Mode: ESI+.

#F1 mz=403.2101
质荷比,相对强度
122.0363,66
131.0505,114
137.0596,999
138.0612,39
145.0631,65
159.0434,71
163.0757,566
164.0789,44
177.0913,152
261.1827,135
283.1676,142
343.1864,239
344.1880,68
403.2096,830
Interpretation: Likely Diacetoxy-6-gingerdiol, CCCCCC(CC(CCc1ccc(O)c(OC)c1)OC(C)=O)OC(C)=O or a close isomer (C21H32O6, [M+Na]+). Observed at 7.0 min.
Fragment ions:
- m/z 137.0596 C8H9O2+
- m/z 145.0631 C8H10NaO+
- m/z 159.0434 C10H7O2+
- m/z 163.0757 C10H11O2+
- m/z 177.0913 C11H13O2+
- m/z 261.1827 C15H26NaO2+ (C6H6O4 lost)
- m/z 283.1676 C17H24NaO2+ (C4H8O4 lost)
- m/z 403.2096 C21H32NaO6+ precursor
Structure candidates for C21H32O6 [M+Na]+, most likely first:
- Diacetoxy-6-gingerdiol, CCCCCC(CC(CCc1ccc(O)c(OC)c1)OC(C)=O)OC(C)=O (77%)
- something else (23%)

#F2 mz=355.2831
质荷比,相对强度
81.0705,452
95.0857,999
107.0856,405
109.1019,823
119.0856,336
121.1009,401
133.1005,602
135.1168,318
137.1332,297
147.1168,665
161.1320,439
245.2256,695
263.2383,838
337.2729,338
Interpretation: C21H39O4+; most likely C21H38O4 as [M+H]+. No structure assigned. Observed at 8.0 min.
Fragment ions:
- m/z 81.0705 C6H9+
- m/z 95.0857 C7H11+
- m/z 107.0856 C8H11+
- m/z 109.1019 C8H13+
- m/z 119.0856 C9H11+
- m/z 121.1009 C9H13+
- m/z 133.1005 C10H13+
- m/z 135.1168 C10H15+
- m/z 137.1332 C10H17+
- m/z 147.1168 C11H15+
- m/z 161.1320 C12H17+ (C9H22O4 lost)
- m/z 263.2383 C18H31O+ (C3H8O3 lost)
- m/z 337.2729 C21H37O3+ (H2O lost)

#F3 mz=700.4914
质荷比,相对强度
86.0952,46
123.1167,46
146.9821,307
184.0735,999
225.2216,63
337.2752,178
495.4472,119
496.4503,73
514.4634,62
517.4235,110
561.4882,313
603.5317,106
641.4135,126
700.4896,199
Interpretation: A weak lead: PC 30:3, C38H70NO8P, [M+H]+. Observed at 8.6 min.
Fragment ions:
- m/z 123.1167 C9H15+
- m/z 184.0735 C5H15NO4P+
- m/z 225.2216 C15H29O+
- m/z 337.2752 C21H37O3+
- m/z 496.4503 C34H58NO+
- m/z 514.4634 C34H60NO2+ (C4H11O6P lost)
- m/z 561.4882 C36H65O4+ (C2H6NO4P lost)
- m/z 700.4896 C38H71NO8P+ precursor

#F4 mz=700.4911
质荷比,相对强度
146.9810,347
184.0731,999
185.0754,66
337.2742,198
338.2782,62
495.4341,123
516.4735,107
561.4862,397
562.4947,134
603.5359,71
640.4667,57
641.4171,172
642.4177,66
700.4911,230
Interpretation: A weak lead: PC 30:3, C38H70NO8P, [M+H]+. Observed at 8.7 min.
Fragment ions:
- m/z 184.0731 C5H15NO4P+
- m/z 337.2742 C21H37O3+
- m/z 561.4862 C36H65O4+ (C2H6NO4P lost)
- m/z 641.4171 C35H62O8P+ (C3H9N lost)
- m/z 700.4911 C38H71NO8P+ precursor

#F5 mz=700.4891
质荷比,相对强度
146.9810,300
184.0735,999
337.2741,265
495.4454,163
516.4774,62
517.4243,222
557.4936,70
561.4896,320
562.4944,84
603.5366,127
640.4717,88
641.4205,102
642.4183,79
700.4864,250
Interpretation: A weak lead: PC 30:3, C38H70NO8P, [M+H]+. Observed at 8.7 min.
Fragment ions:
- m/z 184.0735 C5H15NO4P+
- m/z 337.2741 C21H37O3+
- m/z 495.4454 C34H57NO+•
- m/z 516.4774 C34H62NO2+ (C4H9O6P lost)
- m/z 517.4243 C33H57O4+ (C5H14NO4P lost)
- m/z 557.4936 C37H65O3+ (CH6NO5P lost)
- m/z 561.4896 C36H65O4+ (C2H6NO4P lost)
- m/z 640.4717 C36H67NO6P+ (C2H4O2 lost)
- m/z 641.4205 C35H62O8P+ (C3H9N lost)
- m/z 700.4864 C38H71NO8P+ precursor

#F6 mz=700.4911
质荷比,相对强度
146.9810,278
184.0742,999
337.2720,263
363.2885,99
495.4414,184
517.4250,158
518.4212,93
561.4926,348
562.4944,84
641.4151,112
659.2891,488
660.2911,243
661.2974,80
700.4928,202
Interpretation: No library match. No formula scored well. Observed at 8.8 min.

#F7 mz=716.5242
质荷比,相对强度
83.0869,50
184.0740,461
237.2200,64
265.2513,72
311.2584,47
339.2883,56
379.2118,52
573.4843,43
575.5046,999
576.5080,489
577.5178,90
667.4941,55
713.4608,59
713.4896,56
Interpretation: Composition C39H75NO8P+; not identified further. This scan alone may not settle the call. Observed at 9.4 min.
Fragment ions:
- m/z 184.0740 C5H15NO4P+
- m/z 311.2584 C19H35O3+
- m/z 575.5046 C37H67O4+ (C2H8NO4P lost)
- m/z 577.5178 C37H69O4+ (C2H6NO4P lost)

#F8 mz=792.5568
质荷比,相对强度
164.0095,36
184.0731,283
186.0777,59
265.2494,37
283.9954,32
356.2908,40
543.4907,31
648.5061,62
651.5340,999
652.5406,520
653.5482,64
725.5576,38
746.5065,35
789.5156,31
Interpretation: Composition C45H79NO8P+; not identified further. Observed at 9.4 min.

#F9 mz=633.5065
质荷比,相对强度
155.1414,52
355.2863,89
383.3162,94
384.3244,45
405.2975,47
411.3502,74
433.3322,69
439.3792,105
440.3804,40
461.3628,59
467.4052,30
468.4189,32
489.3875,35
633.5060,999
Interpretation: Best ion formula, uncertain: C37H70NaO6+. Observed at 9.4 min.

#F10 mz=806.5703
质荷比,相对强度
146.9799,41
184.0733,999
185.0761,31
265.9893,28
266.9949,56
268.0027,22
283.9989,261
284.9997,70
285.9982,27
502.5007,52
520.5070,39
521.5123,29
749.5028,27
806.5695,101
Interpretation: C46H81NO8P+; most likely C46H80NO8P as [M+H]+. No structure assigned. Likely class: Glycerophospholipids. This scan alone may not settle the call. Observed at 9.4 min.
Fragment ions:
- m/z 184.0733 C5H15NO4P+
- m/z 502.5007 C34H64NO+
- m/z 806.5695 C46H81NO8P+ precursor

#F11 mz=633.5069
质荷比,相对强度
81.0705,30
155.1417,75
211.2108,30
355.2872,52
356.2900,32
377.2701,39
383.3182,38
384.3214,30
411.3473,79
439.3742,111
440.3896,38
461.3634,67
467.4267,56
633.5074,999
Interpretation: Composition C37H70NaO6+; not identified further. This scan alone may not settle the call. Observed at 9.4 min.

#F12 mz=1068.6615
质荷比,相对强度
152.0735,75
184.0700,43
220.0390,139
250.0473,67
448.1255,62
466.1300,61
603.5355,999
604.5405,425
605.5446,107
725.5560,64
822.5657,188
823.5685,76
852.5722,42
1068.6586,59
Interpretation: C53H99NO18P+; most likely C53H98NO18P as [M+H]+. No structure assigned. Observed at 9.5 min.
Fragment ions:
- m/z 250.0473 C8H13NO6P+
- m/z 466.1300 C28H20NO6+
- m/z 603.5355 C39H71O4+
- m/z 725.5560 C42H77O9+
- m/z 1068.6586 C53H99NO18P+ precursor
Structure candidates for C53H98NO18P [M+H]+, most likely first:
- CCCCCCCCC=CCCCCCCCC(=O)OCC(COP(=O)(O)OCCNCC1(O)OCC(O)C(OC2OC(CO)C(O)C(O)C2O)C1O)OC(=O)CCCCCCCC=CCCCCCCCC (in silico) (13%)
- something else (87%)

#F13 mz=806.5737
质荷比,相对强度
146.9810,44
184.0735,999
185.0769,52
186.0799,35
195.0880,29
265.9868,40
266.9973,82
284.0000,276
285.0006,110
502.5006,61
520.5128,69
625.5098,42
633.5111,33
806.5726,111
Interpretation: C46H81NO8P+; most likely C46H80NO8P as [M+H]+. No structure assigned. This scan alone may not settle the call. Observed at 9.5 min.
Fragment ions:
- m/z 184.0735 C5H15NO4P+
- m/z 502.5006 C34H64NO+
- m/z 806.5726 C46H81NO8P+ precursor

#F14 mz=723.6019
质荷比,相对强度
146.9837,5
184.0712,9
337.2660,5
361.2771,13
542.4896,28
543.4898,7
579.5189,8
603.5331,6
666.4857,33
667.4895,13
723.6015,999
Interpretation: Best ion formula, uncertain: C46H79N2O4+. This scan alone may not settle the call. Observed at 9.6 min.

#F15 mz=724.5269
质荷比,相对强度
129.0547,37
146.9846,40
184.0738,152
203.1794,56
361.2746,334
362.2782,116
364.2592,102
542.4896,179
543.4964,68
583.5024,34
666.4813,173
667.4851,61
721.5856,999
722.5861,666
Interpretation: Best ion formula, uncertain: C41H75NO7P+. Observed at 9.7 min.

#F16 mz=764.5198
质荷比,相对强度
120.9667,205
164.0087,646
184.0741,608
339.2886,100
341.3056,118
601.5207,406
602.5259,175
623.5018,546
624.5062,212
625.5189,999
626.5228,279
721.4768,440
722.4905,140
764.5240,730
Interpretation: Composition C41H76NNaO8P+; not identified further. Likely class: Glycerophospholipids. Observed at 9.7 min.
Fragment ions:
- m/z 164.0087 C2H8NNaO4P+
- m/z 341.3056 C21H41O3+
- m/z 601.5207 C39H69O4+ (C2H7NNaO4P lost)
- m/z 721.4768 C39H71NaO8P+ (C2H5N lost)
- m/z 764.5240 C41H76NNaO8P+ precursor

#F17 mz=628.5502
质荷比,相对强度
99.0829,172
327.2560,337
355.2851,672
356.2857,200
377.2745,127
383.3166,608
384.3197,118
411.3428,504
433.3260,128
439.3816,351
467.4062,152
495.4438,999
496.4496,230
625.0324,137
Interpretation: Best ion formula, uncertain: C37H74NO6+. Another ion of the same compound would help confirm this. Observed at 10.1 min.
Fragment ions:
- m/z 327.2560 C22H33NO+•
- m/z 355.2851 C21H39O4+
- m/z 383.3166 C23H43O4+
- m/z 495.4438 C34H57NO+•

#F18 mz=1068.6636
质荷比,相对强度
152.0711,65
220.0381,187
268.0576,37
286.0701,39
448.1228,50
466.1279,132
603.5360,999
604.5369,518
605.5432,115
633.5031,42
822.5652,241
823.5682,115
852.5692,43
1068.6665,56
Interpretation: C53H99NO18P+; most likely C53H98NO18P as [M+H]+. No structure assigned. Observed at 10.1 min.
Fragment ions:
- m/z 152.0711 C8H10NO2+
- m/z 220.0381 C7H11NO5P+
- m/z 603.5360 C39H71O4+
- m/z 633.5031 C39H70O4P+
- m/z 852.5692 C43H82NO15+
- m/z 1068.6665 C53H99NO18P+ precursor
Structure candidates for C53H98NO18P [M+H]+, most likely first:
- CCCCCCCCC=CCCCCCCCC(=O)OCC(COP(=O)(O)OCCNCC1(O)OCC(O)C(OC2OC(CO)C(O)C(O)C2O)C1O)OC(=O)CCCCCCCC=CCCCCCCCC (in silico) (13%)
- something else (87%)

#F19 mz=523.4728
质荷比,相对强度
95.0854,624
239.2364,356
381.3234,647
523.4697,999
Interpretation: Best ion formula, uncertain: C33H63O4+. Observed at 10.5 min.
Fragment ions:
- m/z 95.0854 C7H11+
- m/z 239.2364 C16H31O+
- m/z 523.4697 C33H63O4+ precursor

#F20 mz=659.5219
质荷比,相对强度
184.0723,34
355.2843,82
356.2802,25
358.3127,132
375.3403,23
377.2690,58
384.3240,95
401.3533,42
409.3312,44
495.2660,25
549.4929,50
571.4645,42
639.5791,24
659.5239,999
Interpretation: Composition C39H72NaO6+; not identified further. This scan alone may not settle the call. Observed at 10.5 min.

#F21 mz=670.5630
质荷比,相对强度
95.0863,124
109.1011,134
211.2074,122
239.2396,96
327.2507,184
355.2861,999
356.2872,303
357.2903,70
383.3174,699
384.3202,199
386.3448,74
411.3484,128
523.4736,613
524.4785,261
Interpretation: C39H76NO7+; most likely C39H72O7 as [M+NH4]+. No structure assigned. Likely class: Glycerolipids. Observed at 10.6 min.
Fragment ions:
- m/z 95.0863 C7H11+
- m/z 109.1011 C8H13+
- m/z 355.2861 C21H39O4+
- m/z 383.3174 C23H43O4+
- m/z 411.3484 C25H47O4+
- m/z 523.4736 C33H63O4+ (C6H13NO3 lost)

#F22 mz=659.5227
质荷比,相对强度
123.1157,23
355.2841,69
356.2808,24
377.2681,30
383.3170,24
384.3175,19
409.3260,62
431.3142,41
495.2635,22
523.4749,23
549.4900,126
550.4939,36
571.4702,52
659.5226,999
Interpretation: Best ion formula, uncertain: C39H72NaO6+. Observed at 10.6 min.
Fragment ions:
- m/z 355.2841 C21H39O4+
- m/z 383.3170 C23H43O4+
- m/z 431.3142 C25H44NaO4+
- m/z 523.4749 C33H63O4+ (C6H9NaO2 lost)
- m/z 549.4900 C35H65O4+ (C4H7NaO2 lost)
- m/z 571.4702 C35H64NaO4+ (C4H8O2 lost)
- m/z 659.5226 C39H72NaO6+ precursor

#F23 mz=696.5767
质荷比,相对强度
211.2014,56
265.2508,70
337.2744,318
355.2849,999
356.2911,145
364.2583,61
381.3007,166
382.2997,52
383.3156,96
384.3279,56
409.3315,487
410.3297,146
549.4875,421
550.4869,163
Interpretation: Best ion formula, uncertain: C41H78NO7+. Observed at 10.7 min.
Fragment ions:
- m/z 337.2744 C21H37O3+
- m/z 355.2849 C21H39O4+
- m/z 381.3007 C23H41O4+
- m/z 383.3156 C23H43O4+
- m/z 409.3315 C25H45O4+
- m/z 549.4875 C35H65O4+ (C6H13NO3 lost)

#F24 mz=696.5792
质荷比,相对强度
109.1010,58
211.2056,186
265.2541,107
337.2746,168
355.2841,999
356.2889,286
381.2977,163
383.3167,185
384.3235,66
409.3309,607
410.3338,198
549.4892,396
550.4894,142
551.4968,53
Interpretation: Best ion formula, uncertain: C41H78NO7+. Observed at 10.7 min.
Fragment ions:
- m/z 109.1010 C8H13+
- m/z 211.2056 C14H27O+
- m/z 337.2746 C21H37O3+
- m/z 355.2841 C21H39O4+
- m/z 383.3167 C23H43O4+
- m/z 409.3309 C25H45O4+
- m/z 549.4892 C35H65O4+ (C6H13NO3 lost)

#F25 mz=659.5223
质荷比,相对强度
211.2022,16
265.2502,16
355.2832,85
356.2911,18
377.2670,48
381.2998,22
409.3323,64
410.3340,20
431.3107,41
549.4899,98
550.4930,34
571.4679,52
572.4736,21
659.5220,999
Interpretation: Best ion formula, uncertain: C39H72NaO6+. Observed at 10.8 min.
Fragment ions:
- m/z 265.2502 C16H34NaO+
- m/z 377.2670 C21H38NaO4+
- m/z 381.2998 C23H41O4+
- m/z 409.3323 C25H45O4+
- m/z 549.4899 C35H65O4+ (C4H7NaO2 lost)
- m/z 659.5220 C39H72NaO6+ precursor

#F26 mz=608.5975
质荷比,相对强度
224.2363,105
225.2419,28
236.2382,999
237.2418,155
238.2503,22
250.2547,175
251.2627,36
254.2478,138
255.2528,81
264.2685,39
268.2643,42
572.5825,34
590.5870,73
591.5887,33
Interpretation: Best ion formula, uncertain: C39H78NO3+. This scan alone may not settle the call. Observed at 10.8 min.
Fragment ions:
- m/z 236.2382 C16H30N+
- m/z 254.2478 C16H32NO+
- m/z 268.2643 C17H34NO+
- m/z 590.5870 C39H76NO2+ (H2O lost)

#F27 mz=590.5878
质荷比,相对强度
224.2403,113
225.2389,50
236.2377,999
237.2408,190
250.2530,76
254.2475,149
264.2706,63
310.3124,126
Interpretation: A weak lead: Cer 39:1;O2, C39H77NO3, [M+H-H2O]+. Observed at 10.9 min.
Fragment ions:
- m/z 236.2377 C16H30N+
- m/z 250.2530 C17H32N+
- m/z 254.2475 C16H32NO+

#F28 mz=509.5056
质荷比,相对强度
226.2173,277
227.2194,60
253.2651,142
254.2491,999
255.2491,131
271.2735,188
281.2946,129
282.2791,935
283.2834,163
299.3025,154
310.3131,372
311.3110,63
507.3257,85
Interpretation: [M+H]+ of C32H64N2O2; a weak lead is N-[2-(tetradecanoylamino)ethyl]hexadecanamide, CCCCCCCCCCCCCCCC(=O)NCCNC(=O)CCCCCCCCCCCCC or something close to it. Likely class: Fatty Acyls. Observed at 11.2 min.
Fragment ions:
- m/z 226.2173 C14H28NO+
- m/z 253.2651 C16H33N2+
- m/z 254.2491 C16H32NO+
- m/z 281.2946 C18H37N2+
- m/z 282.2791 C18H36NO+
Structure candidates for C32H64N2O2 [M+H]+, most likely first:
- N-[2-(tetradecanoylamino)ethyl]hexadecanamide, CCCCCCCCCCCCCCCC(=O)NCCNC(=O)CCCCCCCCCCCCC (50%)
- something else (50%)

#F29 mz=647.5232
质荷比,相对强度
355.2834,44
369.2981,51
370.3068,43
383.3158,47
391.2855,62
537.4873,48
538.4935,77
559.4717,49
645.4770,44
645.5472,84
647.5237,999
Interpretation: Composition C38H72NaO6+; not identified further. Observed at 11.4 min.
Fragment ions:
- m/z 369.2981 C20H42NaO4+
- m/z 383.3158 C23H43O4+
- m/z 647.5237 C38H72NaO6+ precursor

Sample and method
Source given for the study: food metagenome
Instrument: maXis
Study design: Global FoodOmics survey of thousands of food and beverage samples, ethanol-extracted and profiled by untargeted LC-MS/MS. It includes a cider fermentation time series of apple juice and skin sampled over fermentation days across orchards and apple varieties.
Material: beverage
Method: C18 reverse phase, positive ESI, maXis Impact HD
Extract: ethanol-water
Data set: GFOP - Food - Plate1-26;28
Keywords: Food, Global FoodOmics, GFOP, Beverage
Repository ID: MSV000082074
